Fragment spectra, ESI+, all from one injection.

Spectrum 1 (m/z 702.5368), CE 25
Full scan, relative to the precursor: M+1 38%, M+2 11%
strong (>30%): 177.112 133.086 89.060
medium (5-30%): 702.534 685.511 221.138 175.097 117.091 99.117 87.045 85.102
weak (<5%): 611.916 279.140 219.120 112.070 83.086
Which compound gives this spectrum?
Ion C35H76NO12+, likely [M+NH4]+ of C35H72O12; structure open. Estimated probability 0.79. Retention 1.6 min.
Ranked candidates for C35H72O12 [M+NH4]+: CCCCCCCCCCCCCOCCOCCOCCOCCOCCOCCOCCOCCOCCOCCOCCO 0.47; CC(C)CCCCCCCCCCOCCOCCOCCOCCOCCOCCOCCOCCOCCOCCOCCO 0.04; not listed 0.49
Peaks: 702.534: C35H76NO12+ (precursor); 685.511: C35H73O12+; 279.140: C19H19O2+; 177.112: C8H17O4+; 175.097: C8H15O4+; 133.086: C6H13O3+; 117.091: C6H13O2+; 99.117: C7H15+; 89.060: C4H9O2+; 87.045: C4H7O2+; 85.102: C6H13+; 83.086: C6H11+

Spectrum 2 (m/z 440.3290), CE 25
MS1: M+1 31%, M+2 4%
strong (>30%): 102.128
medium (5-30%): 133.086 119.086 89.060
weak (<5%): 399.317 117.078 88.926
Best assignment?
Ranked ion formulas (unconfirmed): C25H47NO3P+ (62% of fragment height). Small ions: 119.086 C9H11+, 102.128 C6H16N+, 89.060 C4H9O2+. Retention 1.5 min.

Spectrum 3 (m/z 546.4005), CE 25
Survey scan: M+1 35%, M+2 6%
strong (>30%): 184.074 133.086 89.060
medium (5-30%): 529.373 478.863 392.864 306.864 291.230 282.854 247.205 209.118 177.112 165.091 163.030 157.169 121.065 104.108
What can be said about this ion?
Small ions: 133.086 C6H13O3+, 121.065 C8H9O+, 104.108 C5H14NO+, 89.060 C4H9O2+. Retention 1.5 min.

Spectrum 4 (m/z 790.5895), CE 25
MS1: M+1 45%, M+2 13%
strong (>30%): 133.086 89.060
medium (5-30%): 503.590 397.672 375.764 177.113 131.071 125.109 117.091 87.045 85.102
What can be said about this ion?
Ion C39H84NO14+, likely [M+NH4]+ of C39H80O14; structure open. Estimated probability 0.83. Retention 1.6 min.
Ranked candidates for C39H80O14 [M+NH4]+: CCCCCCCCCCCCCOCCOCCOCCOCCOCCOCCOCCOCCOCCOCCOCCOCCOCCO 0.45; CC(C)CCCCCCCCCCOCCOCCOCCOCCOCCOCCOCCOCCOCCOCCOCCOCCOCCO 0.05; not listed 0.50
Peaks: 177.113: C8H17O4+; 133.086: C6H13O3+; 131.071: C6H11O3+; 117.091: C6H13O2+; 89.060: C4H9O2+; 87.045: C4H7O2+; 85.102: C6H13+

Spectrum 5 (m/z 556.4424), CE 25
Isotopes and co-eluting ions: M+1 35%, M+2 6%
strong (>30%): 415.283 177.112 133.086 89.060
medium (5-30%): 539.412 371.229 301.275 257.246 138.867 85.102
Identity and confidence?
[M+NH4]+ of C28H58O9; a weak lead is Octaethylene glycol monododecyl ether, CCCCCCCCCCCCOCCOCCOCCOCCOCCOCCOCCOCCO or something close to it. Likely class: Organooxygen compounds. Estimated probability 0.56. Retention 1.5 min.
Ranked candidates for C28H58O9 [M+NH4]+: Octaethylene glycol monododecyl ether, CCCCCCCCCCCCOCCOCCOCCOCCOCCOCCOCCOCCO 0.56; not listed 0.44
Peaks: 371.229: C16H35O9+; 301.275: C18H37O3+; 177.112: C8H17O4+; 133.086: C6H13O3+; 89.060: C4H9O2+; 85.102: C6H13+

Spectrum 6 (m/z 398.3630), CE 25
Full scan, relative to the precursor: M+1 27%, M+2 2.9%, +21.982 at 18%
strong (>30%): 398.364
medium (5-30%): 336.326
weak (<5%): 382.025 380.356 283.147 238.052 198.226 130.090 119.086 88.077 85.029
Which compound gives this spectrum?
Tentative composition C24H48NO3+. Retention 1.5 min.

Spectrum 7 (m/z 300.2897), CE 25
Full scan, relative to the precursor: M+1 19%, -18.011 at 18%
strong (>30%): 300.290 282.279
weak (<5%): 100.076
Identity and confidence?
Ion formula C18H38NO2+; adduct and structure open. Retention 1.5 min.

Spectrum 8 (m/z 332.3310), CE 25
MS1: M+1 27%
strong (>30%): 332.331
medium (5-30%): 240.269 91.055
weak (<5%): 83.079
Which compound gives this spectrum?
Benzyl-dimethyl-tetradecylammonium, CCCCCCCCCCCCCC[N+](C)(C)Cc1ccccc1 or a close isomer (C23H42N, [M]+). Retention 1.4 min.

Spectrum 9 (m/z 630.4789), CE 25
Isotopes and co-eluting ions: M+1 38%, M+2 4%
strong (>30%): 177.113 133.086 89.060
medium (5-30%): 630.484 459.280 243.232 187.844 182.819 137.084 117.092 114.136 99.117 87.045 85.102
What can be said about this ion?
[M+NH4]+ of C31H64O11; a weak lead is CCCCCCCCCCCOCCOCCOCCOCCOCCOCCOCCOCCOCCOCCO or something close to it. Likely class: Organooxygen compounds. Estimated probability 0.57. Retention 1.5 min.
Ranked candidates for C31H64O11 [M+NH4]+: CCCCCCCCCCCOCCOCCOCCOCCOCCOCCOCCOCCOCCOCCO 0.57; not listed 0.43
Peaks: 630.484: C31H68NO11+ (precursor); 177.113: C8H17O4+; 133.086: C6H13O3+; 117.092: C6H13O2+; 99.117: C7H15+; 89.060: C4H9O2+; 87.045: C4H7O2+; 85.102: C6H13+

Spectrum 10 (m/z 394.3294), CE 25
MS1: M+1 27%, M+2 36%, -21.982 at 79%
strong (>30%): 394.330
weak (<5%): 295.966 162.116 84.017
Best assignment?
Tentative composition C22H45NNaO3+. Another ion of the same compound would help confirm this. Retention 1.4 min.

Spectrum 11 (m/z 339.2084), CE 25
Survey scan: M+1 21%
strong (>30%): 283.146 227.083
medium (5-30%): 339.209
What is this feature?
Tentative composition C21H27N2O2+. Estimated probability 0.77. Retention 1.5 min.
Peaks: 339.209: C21H27N2O2+ (precursor); 283.146: C17H19N2O2+; 227.083: C13H11N2O2+

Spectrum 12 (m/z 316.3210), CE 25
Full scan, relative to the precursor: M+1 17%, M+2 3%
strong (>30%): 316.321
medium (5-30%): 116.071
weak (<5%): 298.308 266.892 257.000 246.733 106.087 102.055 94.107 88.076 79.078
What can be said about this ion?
Tentative composition C19H42NO2+. Retention 1.5 min.

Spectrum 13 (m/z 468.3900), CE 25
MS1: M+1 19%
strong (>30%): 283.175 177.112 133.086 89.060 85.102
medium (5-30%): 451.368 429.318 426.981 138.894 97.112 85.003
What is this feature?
Ion C24H54NO7+, likely [M+NH4]+ of C24H50O7; structure open. Likely class: Organooxygen compounds. Estimated probability 0.81. Retention 1.6 min.
Ranked candidates for C24H50O7 [M+NH4]+: Hexaethylene glycol monododecyl ether, CCCCCCCCCCCCOCCOCCOCCOCCOCCOCCO 0.32; CCCCCCCCCCC(C)OCCOCCOCCOCCOCCOCCO (in silico) 0.05; not listed 0.63
Peaks: 85.102: C6H13+

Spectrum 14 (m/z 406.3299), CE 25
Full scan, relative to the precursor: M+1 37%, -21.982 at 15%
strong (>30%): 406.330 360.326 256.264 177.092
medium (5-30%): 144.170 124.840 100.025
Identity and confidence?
Tentative composition C23H45NNaO3+. A better scan would help confirm this. Retention 1.6 min.

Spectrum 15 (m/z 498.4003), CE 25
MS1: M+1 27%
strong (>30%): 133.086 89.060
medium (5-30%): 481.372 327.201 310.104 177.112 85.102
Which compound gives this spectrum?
[M+NH4]+ of C25H52O8; a weak lead is CCCCCCCCCCCOCCOCCOCCOCCOCCOCCOCCO or something close to it. Likely class: Organooxygen compounds. Estimated probability 0.54. Retention 1.5 min.
Ranked candidates for C25H52O8 [M+NH4]+: CCCCCCCCCCCOCCOCCOCCOCCOCCOCCOCCO 0.54; not listed 0.46
Peaks: 177.112: C8H17O4+; 133.086: C6H13O3+; 89.060: C4H9O2+; 85.102: C6H13+

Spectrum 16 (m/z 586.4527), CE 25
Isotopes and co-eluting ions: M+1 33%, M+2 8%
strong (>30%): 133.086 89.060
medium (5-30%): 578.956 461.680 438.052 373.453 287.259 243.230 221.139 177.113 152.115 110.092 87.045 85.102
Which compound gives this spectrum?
[M+NH4]+ of C29H60O10; a weak lead is CCCCCCCCCCCOCCOCCOCCOCCOCCOCCOCCOCCOCCO or something close to it. Likely class: Organooxygen compounds. Estimated probability 0.69. Retention 1.5 min.
Ranked candidates for C29H60O10 [M+NH4]+: CCCCCCCCCCCOCCOCCOCCOCCOCCOCCOCCOCCOCCO 0.69; not listed 0.31
Peaks: 287.259: C17H35O3+; 221.139: C10H21O5+; 177.113: C8H17O4+; 133.086: C6H13O3+; 89.060: C4H9O2+; 87.045: C4H7O2+; 85.102: C6H13+

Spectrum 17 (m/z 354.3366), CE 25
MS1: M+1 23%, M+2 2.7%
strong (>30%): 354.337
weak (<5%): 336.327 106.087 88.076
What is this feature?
Ion formula C22H44NO2+; adduct and structure open. Estimated probability 0.99. Retention 1.6 min.
Peaks: 354.337: C22H44NO2+ (precursor); 106.087: C4H12NO2+; 88.076: C4H10NO+

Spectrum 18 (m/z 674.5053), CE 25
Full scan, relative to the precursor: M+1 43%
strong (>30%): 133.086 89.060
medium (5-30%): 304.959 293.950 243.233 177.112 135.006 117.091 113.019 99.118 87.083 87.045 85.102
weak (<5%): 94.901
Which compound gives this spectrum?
[M+NH4]+ of C33H68O12; a weak lead is CCCCCCCCCCCOCCOCCOCCOCCOCCOCCOCCOCCOCCOCCOCCO or something close to it. Likely class: Organooxygen compounds. Estimated probability 0.60. Retention 1.4 min.
Ranked candidates for C33H68O12 [M+NH4]+: CCCCCCCCCCCOCCOCCOCCOCCOCCOCCOCCOCCOCCOCCOCCO 0.60; not listed 0.40
Peaks: 243.233: C15H31O2+; 177.112: C8H17O4+; 133.086: C6H13O3+; 117.091: C6H13O2+; 99.118: C7H15+; 89.060: C4H9O2+; 87.045: C4H7O2+; 85.102: C6H13+

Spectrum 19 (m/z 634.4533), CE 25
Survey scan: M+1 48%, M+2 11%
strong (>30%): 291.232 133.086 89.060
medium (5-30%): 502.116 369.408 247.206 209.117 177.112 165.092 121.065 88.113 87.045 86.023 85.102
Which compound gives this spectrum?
Tentatively Nonoxynol-9, CCCCCCCCCc1ccc(OCCOCCOCCOCCOCCOCCOCCOCCOCCO)cc1 (C33H60O10, [M+NH4]+). Likely class: Phenol ethers. Estimated probability 0.61. Retention 1.5 min.
Ranked candidates for C33H60O10 [M+NH4]+: Nonoxynol-9, CCCCCCCCCc1ccc(OCCOCCOCCOCCOCCOCCOCCOCCOCCO)cc1 0.61; CCC(C)CCC(CC)c1ccc(OCCOCCOCCOCCOCCOCCOCCOCCOCCO)cc1 0.06; CCC(C)CC(C)(CC)c1ccc(OCCOCCOCCOCCOCCOCCOCCOCCOCCO)cc1 0.05; CCCCCCCCCc1ccccc1OCCOCCOCCOCCOCCOCCOCCOCCOCCO 0.03; not listed 0.25
Peaks: 247.206: C17H27O+; 177.112: C8H17O4+; 165.092: C10H13O2+; 133.086: C6H13O3+; 121.065: C8H9O+; 89.060: C4H9O2+; 87.045: C4H7O2+; 85.102: C6H13+

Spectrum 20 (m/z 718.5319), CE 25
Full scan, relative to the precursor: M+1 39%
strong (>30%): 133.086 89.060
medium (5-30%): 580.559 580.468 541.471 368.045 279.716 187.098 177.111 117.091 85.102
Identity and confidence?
[M+NH4]+ of C35H72O13; a weak lead is CCCCCCCCCCCOCCOCCOCCOCCOCCOCCOCCOCCOCCOCCOCCOCCO or something close to it. Likely class: Organooxygen compounds. Estimated probability 0.63. Retention 1.4 min.
Ranked candidates for C35H72O13 [M+NH4]+: CCCCCCCCCCCOCCOCCOCCOCCOCCOCCOCCOCCOCCOCCOCCOCCO 0.63; not listed 0.37
Peaks: 187.098: C9H15O4+; 133.086: C6H13O3+; 117.091: C6H13O2+; 89.060: C4H9O2+; 85.102: C6H13+

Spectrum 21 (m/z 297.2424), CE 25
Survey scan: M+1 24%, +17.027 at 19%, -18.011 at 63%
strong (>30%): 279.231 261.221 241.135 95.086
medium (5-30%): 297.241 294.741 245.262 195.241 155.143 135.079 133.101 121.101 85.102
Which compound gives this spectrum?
Ion formula C18H33O3+; adduct and structure open. Retention 1.4 min.

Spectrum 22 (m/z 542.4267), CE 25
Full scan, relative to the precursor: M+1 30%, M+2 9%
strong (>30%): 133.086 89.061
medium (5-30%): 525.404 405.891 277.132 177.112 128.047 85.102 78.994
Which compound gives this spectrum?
[M+NH4]+ of C27H56O9; a weak lead is CCCCCCCCCCCOCCOCCOCCOCCOCCOCCOCCOCCO or something close to it. Likely class: Organooxygen compounds. Estimated probability 0.57. Retention 1.5 min.
Ranked candidates for C27H56O9 [M+NH4]+: CCCCCCCCCCCOCCOCCOCCOCCOCCOCCOCCOCCO 0.57; not listed 0.43
Peaks: 525.404: C27H57O9+; 177.112: C8H17O4+; 133.086: C6H13O3+; 89.061: C4H9O2+; 85.102: C6H13+

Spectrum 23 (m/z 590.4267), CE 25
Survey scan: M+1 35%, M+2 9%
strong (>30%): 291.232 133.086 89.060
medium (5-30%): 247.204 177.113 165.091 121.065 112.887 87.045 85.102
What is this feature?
Tentatively CCCCCCCCCc1ccc(OCCOCCOCCOCCOCCOCCOCCOCCO)cc1 (C31H56O9, [M+NH4]+). Likely class: Phenol ethers. Estimated probability 0.64. Retention 1.5 min.
Ranked candidates for C31H56O9 [M+NH4]+: CCCCCCCCCc1ccc(OCCOCCOCCOCCOCCOCCOCCOCCO)cc1 0.64; not listed 0.36
Peaks: 165.091: C10H13O2+; 121.065: C8H9O+; 87.045: C4H7O2+; 85.102: C6H13+

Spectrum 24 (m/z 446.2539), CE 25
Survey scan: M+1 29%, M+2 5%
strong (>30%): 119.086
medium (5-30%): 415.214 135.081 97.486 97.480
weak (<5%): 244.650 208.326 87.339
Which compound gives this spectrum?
Ion C25H36NO6+, likely [M+NH4]+ of C25H32O6; structure open. Estimated probability 0.89. Retention 1.5 min.
Ranked candidates for C25H32O6 [M+NH4]+: Cc1ccc(C2OC(C(O)CO)C3OC(c4ccc(C)c(C)c4)OC(C)C3O2)cc1C 0.13; Cc1ccc(C2OC3COC(c4ccc(C(C)C)cc4)OC3C(C(O)CO)O2)cc1C 0.09; Cc1ccc(C2OCC3OC(c4ccc(C(C)C)cc4)OC(C(O)CO)C3O2)cc1C 0.05; not listed 0.73
Peaks: 415.214: C24H31O6+; 135.081: C9H11O+; 119.086: C9H11+

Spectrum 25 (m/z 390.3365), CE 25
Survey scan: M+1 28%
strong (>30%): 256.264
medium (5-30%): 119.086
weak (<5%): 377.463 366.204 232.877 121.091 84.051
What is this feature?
Tentative composition C25H44NO2+. Retention 1.5 min.

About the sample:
Source: Homo sapiens
MS platform: Thermo Q Exactive Orbitrap
Sample: blank injection
Strain: RCC4
Method: positive ion mode
Material: renal cancer cells
Genotype: control shRNA (shNC)
Extract: methanol-chloroform lipid extraction
Medium: DMEM with 10% fetal bovine serum
Title: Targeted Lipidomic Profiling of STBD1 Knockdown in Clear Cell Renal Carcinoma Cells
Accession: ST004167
